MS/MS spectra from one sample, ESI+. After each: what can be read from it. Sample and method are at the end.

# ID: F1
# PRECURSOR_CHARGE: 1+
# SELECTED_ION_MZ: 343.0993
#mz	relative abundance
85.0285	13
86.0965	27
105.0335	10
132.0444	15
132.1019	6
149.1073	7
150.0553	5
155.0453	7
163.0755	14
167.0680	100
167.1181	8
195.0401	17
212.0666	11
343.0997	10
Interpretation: Precursor loses C6H8O6 to 167.0680. By mass alone: 132.1019 C6H14NO2+, 86.0965 C5H12N+, 85.0285 C4H5O2+. Possible markers: 86.0965 (leucine or isoleucine immonium). Elutes at 63 s.

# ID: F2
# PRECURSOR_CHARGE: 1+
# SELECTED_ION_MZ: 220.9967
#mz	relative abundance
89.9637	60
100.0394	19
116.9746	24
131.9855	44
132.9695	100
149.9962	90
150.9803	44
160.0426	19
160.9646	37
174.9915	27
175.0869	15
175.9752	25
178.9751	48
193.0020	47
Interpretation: Reads as inorganic or metal-containing ion. Elutes at 65 s.

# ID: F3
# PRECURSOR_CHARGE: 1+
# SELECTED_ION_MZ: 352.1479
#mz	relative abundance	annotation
100.0754	4	C5H10NO+
120.0806	7	C8H10N+
127.0390	5	C6H7O3+
128.0318	52	C3H7NNaO3+
130.0652	14	C9H8N+
172.0757	6	C11H10NO+
175.0869	4	C10H11N2O+
219.1105	16	C10H16N2NaO2+
224.0223	4
235.1077	7	C12H15N2O3+
247.1057	25	C11H16N2NaO3+
265.1152	4	C11H18N2NaO4+ loss of C3H5NO2
334.1374	12	C14H21N3NaO5+ loss of H2O
352.1483	100	C14H23N3NaO6+ (precursor)
Interpretation: Ion C14H23N3NaO6+, likely [M+Na]+ of C14H23N3O6; structure open. Elutes at 62 s.

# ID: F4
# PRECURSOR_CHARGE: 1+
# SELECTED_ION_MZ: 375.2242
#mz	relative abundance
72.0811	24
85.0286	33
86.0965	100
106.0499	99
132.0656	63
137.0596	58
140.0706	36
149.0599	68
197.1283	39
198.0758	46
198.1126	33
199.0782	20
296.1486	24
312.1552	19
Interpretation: By mass alone: 140.0706 C7H10NO2+, 132.0656 C5H10NO3+, 106.0499 C3H8NO3+, 86.0965 C5H12N+, 85.0286 C4H5O2+, 72.0811 C4H10N+. Possible markers: 86.0965 (leucine or isoleucine immonium). Candidate ion formulas, none certain: C16H31N4O6+, score 0.09. Elutes at 65 s.

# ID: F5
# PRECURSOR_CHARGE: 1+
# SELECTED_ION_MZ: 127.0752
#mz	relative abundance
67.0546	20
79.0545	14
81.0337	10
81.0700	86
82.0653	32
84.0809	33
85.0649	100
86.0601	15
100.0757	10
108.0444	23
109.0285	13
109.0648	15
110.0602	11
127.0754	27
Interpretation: Precursor loses H2O to 109.0648, C2H2O to 85.0649, CH2O2 to 81.0700, C2H4O2 to 67.0546. By mass alone: 109.0648 C7H9O+, 86.0601 C4H8NO+, 85.0649 C5H9O+, 82.0653 C5H8N+, 81.0700 C6H9+, 81.0337 C5H5O+, 79.0545 C6H7+, 67.0546 C5H7+. Elutes at 64 s.

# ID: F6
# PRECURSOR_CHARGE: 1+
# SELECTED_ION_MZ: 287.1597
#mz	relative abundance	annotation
81.0700	13	C6H9+
84.0445	35	C4H6NO+
85.0286	14	C4H5O2+
85.0649	30	C5H9O+
86.0965	22	C5H12N+
95.0855	32	C7H11+
99.0805	78	C6H11O+
101.0710	19	C4H9N2O+
123.0805	36	C8H11O+
129.0658	34	C5H9N2O2+
130.0500	100	C5H8NO3+
141.0910	30	C8H13O2+
147.0764	42	C5H11N2O3+
158.1178	21	C8H16NO2+
Interpretation: Ion C13H23N2O5+, likely [M+H]+ of C13H22N2O5; structure open. Class: Carboxylic acids and derivatives. Elutes at 68 s.

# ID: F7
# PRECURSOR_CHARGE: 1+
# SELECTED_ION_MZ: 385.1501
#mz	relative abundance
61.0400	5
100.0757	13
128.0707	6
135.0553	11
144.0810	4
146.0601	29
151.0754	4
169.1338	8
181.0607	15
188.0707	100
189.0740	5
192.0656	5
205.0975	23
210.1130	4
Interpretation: By mass alone: 169.1338 C9H17N2O+, 128.0707 C6H10NO2+, 100.0757 C5H10NO+. Candidate ion formulas, none certain: C19H21N4O5+, score 0.42. Elutes at 58 s.

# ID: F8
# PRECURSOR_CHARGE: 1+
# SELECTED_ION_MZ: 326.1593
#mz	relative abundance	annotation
60.0812	18	C3H10N+
85.0285	100	C4H5O2+
120.0444	73	C7H6NO+
132.0444	32	C8H6NO+
137.0596	10	C8H9O2+
150.0550	38	C8H8NO2+
165.0547	74	C9H9O3+
166.0863	40	C9H12NO2+
167.0899	8
183.0652	9	C9H11O4+
195.0765	25
198.0551	5
267.0858	9	C13H15O6+ loss of C3H9N
326.1595	69	C16H24NO6+ (precursor)
Interpretation: Ion C16H24NO6+, likely [M+H]+ of C16H23NO6; structure open. Elutes at 62 s.

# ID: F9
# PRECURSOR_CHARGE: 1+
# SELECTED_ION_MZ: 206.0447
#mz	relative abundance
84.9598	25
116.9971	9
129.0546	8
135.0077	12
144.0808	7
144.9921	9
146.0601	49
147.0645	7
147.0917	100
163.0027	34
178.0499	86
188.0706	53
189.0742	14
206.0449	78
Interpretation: Ion C10H8NO4+, likely [M+H]+ of C10H7NO4; structure open. Elutes at 70 s.

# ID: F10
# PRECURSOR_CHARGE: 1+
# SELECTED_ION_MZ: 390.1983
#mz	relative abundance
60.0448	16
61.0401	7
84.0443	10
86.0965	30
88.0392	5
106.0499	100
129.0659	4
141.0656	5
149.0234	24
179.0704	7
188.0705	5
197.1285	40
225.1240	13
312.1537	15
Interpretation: By mass alone: 106.0499 C3H8NO3+, 88.0392 C3H6NO2+, 86.0965 C5H12N+, 84.0443 C4H6NO+, 60.0448 C2H6NO+. Possible markers: 86.0965 (leucine or isoleucine immonium). Elutes at 63 s.

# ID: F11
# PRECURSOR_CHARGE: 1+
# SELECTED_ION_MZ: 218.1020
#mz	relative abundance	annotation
55.0548	5	C4H7+
72.0811	100	C4H10N+
73.0286	6	C3H5O2+
86.0965	5	C5H12N+
100.0393	17	C4H6NO2+
101.0234	40	C4H5O3+
112.0757	6	C6H10NO+
118.0863	17	C5H12NO2+
154.0863	50	C8H12NO2+ loss of CH2O2 + H2O
154.1226	22
172.0970	31	C8H14NO3+ loss of CH2O2
172.1333	14
200.0916	12	C9H14NO4+ loss of H2O
200.1281	17
Interpretation: Tentatively 2-(3-carboxypropanoylamino)-3-methylbutanoic acid, CC(C)C(NC(=O)CCC(=O)O)C(=O)O (C9H15NO5, [M+H]+). Class: Carboxylic acids and derivatives. Elutes at 60 s.
Candidates for C9H15NO5 [M+H]+, with the chance of each: 2-(3-carboxypropanoylamino)-3-methylbutanoic acid, CC(C)C(NC(=O)CCC(=O)O)C(=O)O (0.69) | N-(3-carboxypropanoyl)-norvaline, CCCC(NC(=O)CCC(=O)O)C(=O)O (0.04) | something else (0.27)

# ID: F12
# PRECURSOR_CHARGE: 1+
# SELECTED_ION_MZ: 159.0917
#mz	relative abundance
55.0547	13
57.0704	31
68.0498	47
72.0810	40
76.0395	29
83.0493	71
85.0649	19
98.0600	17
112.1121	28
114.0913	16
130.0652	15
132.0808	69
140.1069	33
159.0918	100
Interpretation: Best ion formula, uncertain: C10H11N2+. Elutes at 58 s.

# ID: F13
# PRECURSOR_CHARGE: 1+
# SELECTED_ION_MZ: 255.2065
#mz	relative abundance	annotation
61.0401	4
82.0653	3
84.0809	12	C5H10N+
85.0285	5	C4H5O2+
100.0757	84	C5H10NO+
126.0916	4
136.0757	6	C8H10NO+
150.0914	5
167.1180	12	C9H15N2O+ loss of C5H12O
169.1337	100	C9H17N2O+ loss of C5H10O
170.1373	4
195.1131	5
209.1286	9
255.2065	9	C14H27N2O2+ (precursor)
Interpretation: Best ion formula, uncertain: C14H27N2O2+. Elutes at 68 s.

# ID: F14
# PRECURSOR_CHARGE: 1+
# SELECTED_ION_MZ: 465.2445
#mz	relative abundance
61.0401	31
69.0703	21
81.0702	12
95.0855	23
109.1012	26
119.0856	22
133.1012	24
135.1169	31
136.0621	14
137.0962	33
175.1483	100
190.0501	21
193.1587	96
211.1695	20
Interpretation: By mass alone: 137.0962 C9H13O+, 135.1169 C10H15+, 133.1012 C10H13+, 119.0856 C9H11+, 109.1012 C8H13+, 95.0855 C7H11+, 81.0702 C6H9+, 69.0703 C5H9+. Candidate ion formulas, none certain: C20H37N2O10+, score 0.32. Elutes at 67 s.

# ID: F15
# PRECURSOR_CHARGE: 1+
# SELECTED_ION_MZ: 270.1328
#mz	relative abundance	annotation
61.0401	8
72.0811	31	C4H10N+
84.0444	13	C4H6NO+
85.0285	100	C4H5O2+
86.0965	11	C5H12N+
95.0493	9	C6H7O+
123.0440	9	C7H7O2+
127.0391	38	C6H7O3+
130.0499	35	C5H8NO3+
182.0811	7	C9H12NO3+ loss of C4H8O2
183.1133	6
199.1440	6
211.0604	19	C10H11O5+ loss of C3H9N
270.1324	32	C13H20NO5+ (precursor)
Interpretation: Ion C13H20NO5+, likely [M+H]+ of C13H19NO5; structure open. Elutes at 69 s.

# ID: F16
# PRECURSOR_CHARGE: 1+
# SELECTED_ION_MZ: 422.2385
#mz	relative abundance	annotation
69.0702	22	C5H9+
95.0855	29	C7H11+
97.1013	13	C7H13+
107.0855	13	C8H11+
109.1012	35	C8H13+
119.0855	22	C9H11+
123.1168	11	C9H15+
125.0960	11	C8H13O+
133.1013	24	C10H13+
135.1168	39	C10H15+
137.0961	70	C9H13O+
165.1639	12	C12H21+
175.1483	74	C13H19+
193.1587	100	C13H21O+
Interpretation: Ion C19H36NO9+, likely [M+NH4]+ of C19H32O9; structure open. Elutes at 66 s.

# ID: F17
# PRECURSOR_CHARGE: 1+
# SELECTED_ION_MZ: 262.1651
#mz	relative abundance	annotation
61.0401	15
70.0654	14	C4H8N+
84.0446	16	C4H6NO+
86.0965	31	C5H12N+
128.1068	18	C7H14NO+
130.0499	18	C5H8NO3+
132.1019	15	C6H14NO2+
188.0707	17
197.1288	49
198.1316	14
202.1437	100	C10H20NO3+ loss of C2H4O2
203.0810	15
245.0928	17
262.1647	50	C12H24NO5+ (precursor)
Interpretation: Best ion formula, uncertain: C12H24NO5+. This spectrum alone may not be enough to confirm it. Elutes at 69 s.

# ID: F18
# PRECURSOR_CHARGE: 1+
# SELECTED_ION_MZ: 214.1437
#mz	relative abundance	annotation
70.0654	33	C4H8N+
72.0811	66	C4H10N+
93.0700	40	C7H9+
105.0699	33	C8H9+
137.0599	46	C8H9O2+ loss of C3H11NO
151.0756	76	C9H11O2+ loss of C2H9NO
155.0703	49	C8H11O3+ loss of C3H9N
168.1011	32	C9H14NO2+ loss of C2H6O
168.1380	33	C10H18NO+ loss of CH2O2
169.0974	100
178.1221	32	C11H16NO+ loss of 2 H2O
180.1387	43
196.1333	77	C11H18NO2+ loss of H2O
214.1435	79	C11H20NO3+ (precursor)
Interpretation: Composition C11H20NO3+; not identified further. Elutes at 67 s.

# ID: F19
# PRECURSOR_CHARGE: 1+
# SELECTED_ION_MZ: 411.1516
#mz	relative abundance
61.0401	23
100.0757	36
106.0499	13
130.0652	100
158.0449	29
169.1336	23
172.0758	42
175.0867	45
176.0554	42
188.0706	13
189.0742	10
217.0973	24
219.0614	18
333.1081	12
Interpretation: By mass alone: 169.1336 C9H17N2O+, 158.0449 C6H8NO4+, 130.0652 C9H8N+, 106.0499 C3H8NO3+, 100.0757 C5H10NO+. Possible markers: 130.0652 (indole methylene). Candidate ion formulas, none certain: C17H23N4O8+, score 0.10. Elutes at 63 s.

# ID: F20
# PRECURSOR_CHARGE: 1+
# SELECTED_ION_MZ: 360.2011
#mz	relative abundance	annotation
60.0813	11	C3H10N+
85.0285	55	C4H5O2+
102.0914	11	C5H12NO+
107.0854	14	C8H11+
153.0911	36	C9H13O2+
167.0704	8	C9H11O3+
167.1068	20	C10H15O2+
183.1490	12
185.0805	13	C9H13O4+
213.0483	8
237.1120	11
255.1230	14	C13H19O5+
314.1952	28	C16H28NO5+ loss of CH2O2
360.2018	100	C17H30NO7+ (precursor)
Interpretation: A weak lead: CAR 10:2;O3, C17H29NO7, [M+H]+. Elutes at 67 s.

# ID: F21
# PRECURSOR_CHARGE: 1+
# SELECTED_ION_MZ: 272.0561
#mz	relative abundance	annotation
61.0402	8
84.0446	15	C4H6NO+
84.0808	11	C5H10N+
85.0286	10	C4H5O2+
101.0709	7
109.0647	7	C7H9O+
130.0500	30	C5H8NO3+
140.9994	14	C6H5O2S+
141.0478	11
152.0319	11	C5H7NNaO3+
184.0906	7
213.0693	16
230.0465	12	C7H13NNaO4S+ loss of C2H2O
272.0561	100	C9H15NNaO5S+ (precursor)
Interpretation: Ion C9H15NNaO5S+, likely [M+Na]+ of C9H15NO5S; structure open. This scan alone may not settle the call. Elutes at 64 s.

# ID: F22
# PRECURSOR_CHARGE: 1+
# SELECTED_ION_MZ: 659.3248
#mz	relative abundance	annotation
60.0448	16	C2H6NO+
84.0446	4
86.0965	16	C5H12N+
88.0395	5	C3H6NO2+
106.0499	100	C3H8NO3+
197.1285	32	C10H17N2O2+
225.1238	9	C11H17N2O3+
312.1548	19	C14H22N3O5+
330.1660	8	C14H24N3O6+
Interpretation: Best ion formula, uncertain: C28H47N6O12+. Elutes at 65 s.
Candidates for C14H23N3O6 [2M+H]+, with the chance of each: CC(C)CC(NC(=O)C1CCC(=O)N1)C(=O)NC(CO)C(=O)O (in silico) (0.20) | something else (0.80)

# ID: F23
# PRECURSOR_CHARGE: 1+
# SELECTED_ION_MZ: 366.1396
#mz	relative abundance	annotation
61.0401	8
81.0701	18	C6H9+
85.0283	6	C4H5O2+
100.0756	16
109.0648	25	C7H9O+
127.0754	21	C7H11O2+
137.0598	88	C8H9O2+
155.0704	52	C8H11O3+
155.1178	6
169.1333	6
173.0810	100	C8H13O4+
190.0861	6	C11H12NO2+
203.0816	7
206.1176	34	C12H16NO2+
Interpretation: Best ion formula, uncertain: C14H24NO10+. Elutes at 67 s.

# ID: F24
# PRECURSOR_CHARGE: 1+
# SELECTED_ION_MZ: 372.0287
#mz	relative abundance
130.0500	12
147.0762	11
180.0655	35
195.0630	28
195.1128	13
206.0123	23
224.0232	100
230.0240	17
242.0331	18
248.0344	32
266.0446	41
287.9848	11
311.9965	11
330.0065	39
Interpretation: By mass alone: 147.0762 C5H11N2O3+, 130.0500 C5H8NO3+. Elutes at 66 s.

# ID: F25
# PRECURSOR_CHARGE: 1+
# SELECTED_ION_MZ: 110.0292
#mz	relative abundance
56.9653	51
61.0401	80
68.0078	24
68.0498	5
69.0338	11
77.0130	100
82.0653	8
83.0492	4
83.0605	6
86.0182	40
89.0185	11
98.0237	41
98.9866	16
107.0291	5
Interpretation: Unassigned. Elutes at 59 s.

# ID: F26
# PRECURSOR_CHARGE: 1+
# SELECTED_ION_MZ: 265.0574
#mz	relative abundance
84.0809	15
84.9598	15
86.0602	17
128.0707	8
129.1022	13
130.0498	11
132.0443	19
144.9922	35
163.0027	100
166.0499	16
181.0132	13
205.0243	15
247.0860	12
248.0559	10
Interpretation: By mass alone: 130.0498 C5H8NO3+, 129.1022 C6H13N2O+, 128.0707 C6H10NO2+, 86.0602 C4H8NO+, 84.0809 C5H10N+. Possible markers: 84.0809 (lysine or pipecolate immonium). Candidate ion formulas, none certain: C8H14N2O6P+, score 0.09. Elutes at 69 s.

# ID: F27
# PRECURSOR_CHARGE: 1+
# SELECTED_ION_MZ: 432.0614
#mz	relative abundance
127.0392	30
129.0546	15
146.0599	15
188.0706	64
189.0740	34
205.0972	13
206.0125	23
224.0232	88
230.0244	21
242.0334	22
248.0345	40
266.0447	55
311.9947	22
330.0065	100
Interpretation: By mass alone: 129.0546 C6H9O3+, 127.0392 C6H7O3+. Elutes at 61 s.

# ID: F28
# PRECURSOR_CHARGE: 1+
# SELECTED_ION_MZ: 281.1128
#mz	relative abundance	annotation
70.0290	31	C3H4NO+
74.0239	9	C2H4NO2+
88.0394	3
120.0808	100	C8H10N+
121.0843	4
130.0500	4
166.0863	41	C9H12NO2+
189.1023	5	C11H13N2O+ loss of C2H4O4
218.0815	4
235.1077	36	C12H15N2O3+ loss of CH2O2
281.1130	10	C13H17N2O5+ (precursor)
Interpretation: Tentatively beta-aspartyl-phenylalanine, NC(CC(=O)NC(Cc1ccccc1)C(=O)O)C(=O)O (C13H16N2O5, [M+H]+). Elutes at 60 s.
Candidates for C13H16N2O5 [M+H]+, with the chance of each: beta-aspartyl-phenylalanine, NC(CC(=O)NC(Cc1ccccc1)C(=O)O)C(=O)O (0.62) | Asp-Phe, NC(CC(=O)O)C(=O)NC(Cc1ccccc1)C(=O)O (0.05) | something else (0.33)

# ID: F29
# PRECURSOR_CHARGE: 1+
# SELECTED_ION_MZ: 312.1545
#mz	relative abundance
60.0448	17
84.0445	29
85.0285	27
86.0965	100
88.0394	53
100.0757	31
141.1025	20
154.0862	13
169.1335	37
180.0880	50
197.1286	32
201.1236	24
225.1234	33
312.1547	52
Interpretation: By mass alone: 169.1335 C9H17N2O+, 154.0862 C8H12NO2+, 141.1025 C7H13N2O+, 100.0757 C5H10NO+, 88.0394 C3H6NO2+, 86.0965 C5H12N+, 85.0285 C4H5O2+, 84.0445 C4H6NO+, 60.0448 C2H6NO+. Possible markers: 86.0965 (leucine or isoleucine immonium), 84.0445 (glutamate or glutamine fragment). Elutes at 62 s.

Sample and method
Species: Homo sapiens
Mass spectrometer: Q Exactive
Method: C18 RP-UHPLC, positive mode, Q Exactive
Material: urine
Title: IIN - Seed Urine Data
